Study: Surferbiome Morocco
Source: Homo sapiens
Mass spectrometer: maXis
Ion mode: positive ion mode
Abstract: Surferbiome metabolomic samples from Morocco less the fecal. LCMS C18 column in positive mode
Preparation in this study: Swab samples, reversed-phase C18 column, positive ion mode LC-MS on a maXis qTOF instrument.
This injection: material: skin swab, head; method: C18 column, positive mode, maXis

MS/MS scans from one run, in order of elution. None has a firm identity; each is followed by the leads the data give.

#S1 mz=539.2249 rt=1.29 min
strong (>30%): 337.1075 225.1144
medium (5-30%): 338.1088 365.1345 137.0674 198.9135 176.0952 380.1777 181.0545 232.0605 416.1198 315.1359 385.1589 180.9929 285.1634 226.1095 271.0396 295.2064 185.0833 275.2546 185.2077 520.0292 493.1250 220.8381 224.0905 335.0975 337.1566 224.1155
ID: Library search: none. Tentative formulas, best first: C29H35N2O6S+ (92% of fragment height).

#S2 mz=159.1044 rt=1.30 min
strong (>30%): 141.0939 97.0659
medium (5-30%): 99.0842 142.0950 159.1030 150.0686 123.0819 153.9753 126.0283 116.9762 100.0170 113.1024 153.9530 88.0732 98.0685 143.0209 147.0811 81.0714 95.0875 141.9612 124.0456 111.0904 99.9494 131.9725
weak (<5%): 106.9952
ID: Likely formula C8H14O3 ([M+H]+, ion C8H15O3+). This scan alone may not settle the call. (p = 0.80).
Peaks: 159.1030: precursor | 141.0939: C8H13O2+ (H2O lost) | 123.0819: C8H11O+ (2 H2O lost) | 97.0659: C6H9O+ (C2H6O2 lost) | 95.0875: C7H11+ (CH2O2 + H2O lost) | 81.0714: C6H9+ (C2H6O3 lost)

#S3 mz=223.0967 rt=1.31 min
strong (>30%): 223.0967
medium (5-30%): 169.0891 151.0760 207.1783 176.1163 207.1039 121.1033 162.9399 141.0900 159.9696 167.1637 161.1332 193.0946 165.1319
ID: Tentative composition C10H16NaO4+. This ion alone may not settle the call.

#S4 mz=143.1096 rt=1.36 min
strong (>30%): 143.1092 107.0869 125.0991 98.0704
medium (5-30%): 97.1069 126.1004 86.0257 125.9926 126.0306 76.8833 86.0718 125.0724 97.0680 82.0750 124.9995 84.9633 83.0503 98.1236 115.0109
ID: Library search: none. No formula scored well. Losses from the precursor: H2O to 125.0991, C2H6O to 97.0680.

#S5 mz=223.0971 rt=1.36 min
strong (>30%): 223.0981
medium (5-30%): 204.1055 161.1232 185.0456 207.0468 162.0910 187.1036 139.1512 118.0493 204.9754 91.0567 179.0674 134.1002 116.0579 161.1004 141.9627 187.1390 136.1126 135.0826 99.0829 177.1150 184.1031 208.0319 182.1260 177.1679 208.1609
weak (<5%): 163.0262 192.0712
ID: Tentative composition C12H15O4+. This scan alone may not settle the call. Much of the strong signal is not assigned to this ion.

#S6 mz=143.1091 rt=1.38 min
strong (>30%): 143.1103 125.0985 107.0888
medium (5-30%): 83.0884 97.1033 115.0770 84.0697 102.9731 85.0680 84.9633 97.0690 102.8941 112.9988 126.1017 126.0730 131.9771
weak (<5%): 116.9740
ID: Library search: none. No formula scored well. Losses from the precursor: H2O to 125.0985, 2 H2O to 107.0888, CH2O2 to 97.1033, C2H4O2 to 83.0884. Low-mass fragments fit 125.0985 C8H13O+, 97.1033 C7H13+.

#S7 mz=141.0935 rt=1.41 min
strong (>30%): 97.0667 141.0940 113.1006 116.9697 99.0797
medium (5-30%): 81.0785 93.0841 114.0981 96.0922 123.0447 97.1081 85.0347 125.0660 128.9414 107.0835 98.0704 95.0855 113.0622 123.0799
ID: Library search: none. No formula scored well. Losses from the precursor: C2H4 to 113.0622. Low-mass fragments fit 113.0622 C6H9O2+.

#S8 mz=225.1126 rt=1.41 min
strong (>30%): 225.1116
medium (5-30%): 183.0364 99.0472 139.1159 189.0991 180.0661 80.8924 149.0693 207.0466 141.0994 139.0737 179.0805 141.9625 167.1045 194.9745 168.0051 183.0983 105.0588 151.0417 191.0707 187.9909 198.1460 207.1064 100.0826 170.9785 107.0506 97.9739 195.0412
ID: Tentative composition C12H17O4+. This scan alone may not settle the call. Much of the strong signal is not assigned to this ion.

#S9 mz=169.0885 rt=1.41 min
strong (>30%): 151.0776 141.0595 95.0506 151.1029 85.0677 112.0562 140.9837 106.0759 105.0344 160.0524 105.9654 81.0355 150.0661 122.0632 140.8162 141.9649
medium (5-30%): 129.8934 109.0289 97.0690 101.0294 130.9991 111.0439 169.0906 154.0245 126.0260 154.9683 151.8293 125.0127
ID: Tentative composition C9H13O3+. Much of the strong signal is not assigned to this ion.

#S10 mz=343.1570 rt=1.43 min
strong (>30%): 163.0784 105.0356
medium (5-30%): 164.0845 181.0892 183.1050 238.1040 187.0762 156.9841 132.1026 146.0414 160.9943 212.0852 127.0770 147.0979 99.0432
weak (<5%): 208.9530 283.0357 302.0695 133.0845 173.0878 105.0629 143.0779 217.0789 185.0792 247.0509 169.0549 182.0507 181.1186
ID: Likely Di(propylene glycol) dibenzoate, CC(COCC(C)OC(=O)c1ccccc1)OC(=O)c1ccccc1 or a close isomer (C20H22O5, [M+H]+). Class: Benzene and substituted derivatives. (p = 0.75).
Ranked candidates for C20H22O5 [M+H]+: Di(propylene glycol) dibenzoate, CC(COCC(C)OC(=O)c1ccccc1)OC(=O)c1ccccc1: 49% | 2-(2-benzoyloxypropoxy)propyl benzoate, CC(COC(=O)c1ccccc1)OCC(C)OC(=O)c1ccccc1: 11% | 3-(3-benzoyloxypropoxy)propyl benzoate, O=C(OCCCOCCCOC(=O)c1ccccc1)c1ccccc1: 6% | not listed: 34%
Peaks: 187.0762: C12H11O2+ (C8H12O3 lost) | 183.1050: C10H15O3+ (C10H8O2 lost) | 181.0892: C10H13O3+ (C10H10O2 lost) | 163.0784: C10H11O2+ (C10H12O3 lost) | 127.0770: C7H11O2+ | 105.0356: C7H5O+ | 99.0432: C5H7O2+

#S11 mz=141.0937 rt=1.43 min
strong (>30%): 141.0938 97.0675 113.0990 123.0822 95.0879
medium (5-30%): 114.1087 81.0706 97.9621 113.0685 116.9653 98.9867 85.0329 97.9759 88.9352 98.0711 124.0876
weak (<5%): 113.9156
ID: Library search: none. No formula scored well. Losses from the precursor: H2O to 123.0822, CO to 113.0990, CH2O2 to 95.0879. Low-mass fragments fit 95.0879 C7H11+.

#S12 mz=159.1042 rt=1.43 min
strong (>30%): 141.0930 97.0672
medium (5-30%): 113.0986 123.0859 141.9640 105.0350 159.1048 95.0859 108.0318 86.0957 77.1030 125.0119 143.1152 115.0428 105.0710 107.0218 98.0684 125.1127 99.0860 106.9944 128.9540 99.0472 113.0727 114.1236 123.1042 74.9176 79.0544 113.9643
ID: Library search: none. No formula scored well. Losses from the precursor: H2O to 141.0930, CH2O2 to 113.0986. Low-mass fragments fit 113.0986 C7H13O+, 105.0710 C8H9+, 97.0672 C6H9O+.

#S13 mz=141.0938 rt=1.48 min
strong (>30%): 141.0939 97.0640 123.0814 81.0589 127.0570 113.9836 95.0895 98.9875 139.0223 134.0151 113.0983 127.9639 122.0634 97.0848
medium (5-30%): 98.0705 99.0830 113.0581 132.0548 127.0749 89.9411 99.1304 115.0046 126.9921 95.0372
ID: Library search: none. No formula scored well. Losses from the precursor: CO to 113.0983, C2H2O to 99.0830. Low-mass fragments fit 99.0830 C6H11O+.

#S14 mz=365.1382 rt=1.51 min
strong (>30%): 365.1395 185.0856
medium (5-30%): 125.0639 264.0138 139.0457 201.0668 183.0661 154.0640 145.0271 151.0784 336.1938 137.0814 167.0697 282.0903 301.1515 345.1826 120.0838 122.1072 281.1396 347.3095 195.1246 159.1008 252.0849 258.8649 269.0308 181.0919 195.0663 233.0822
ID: Tentative composition C20H22NaO5+. This ion alone may not settle the call.

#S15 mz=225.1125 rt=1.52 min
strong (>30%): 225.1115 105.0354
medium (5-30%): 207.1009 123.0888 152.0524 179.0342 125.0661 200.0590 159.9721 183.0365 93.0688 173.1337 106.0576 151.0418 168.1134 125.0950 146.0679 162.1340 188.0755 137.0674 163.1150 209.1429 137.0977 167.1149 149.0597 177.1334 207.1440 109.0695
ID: Tentative composition C12H17O4+. This scan alone may not settle the call. Much of the strong signal is not assigned to this ion.

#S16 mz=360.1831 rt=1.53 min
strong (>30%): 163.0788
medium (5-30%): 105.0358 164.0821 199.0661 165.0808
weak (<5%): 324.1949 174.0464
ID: Tentative composition C20H26NO5+. Much of the strong signal is not assigned to this ion.

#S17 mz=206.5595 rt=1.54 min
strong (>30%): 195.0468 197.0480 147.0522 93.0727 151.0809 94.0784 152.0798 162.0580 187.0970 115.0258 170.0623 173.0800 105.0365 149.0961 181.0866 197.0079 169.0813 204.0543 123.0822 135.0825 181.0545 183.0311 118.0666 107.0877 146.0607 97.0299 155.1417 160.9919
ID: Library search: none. No formula scored well.

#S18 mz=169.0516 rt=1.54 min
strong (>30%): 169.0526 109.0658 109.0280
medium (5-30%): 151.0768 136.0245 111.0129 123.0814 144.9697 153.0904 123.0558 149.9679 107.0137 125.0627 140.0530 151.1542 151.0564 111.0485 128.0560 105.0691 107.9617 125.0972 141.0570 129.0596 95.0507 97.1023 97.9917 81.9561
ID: Tentative composition C8H9O4+. This scan alone may not settle the call.

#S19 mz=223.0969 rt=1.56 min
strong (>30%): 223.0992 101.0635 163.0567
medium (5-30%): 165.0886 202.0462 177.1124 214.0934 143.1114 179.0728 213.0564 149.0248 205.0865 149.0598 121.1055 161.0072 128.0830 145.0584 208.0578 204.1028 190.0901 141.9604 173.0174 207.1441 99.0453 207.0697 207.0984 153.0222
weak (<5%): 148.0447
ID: Tentative composition C12H15O4+. This scan alone may not settle the call. Much of the strong signal is not assigned to this ion.
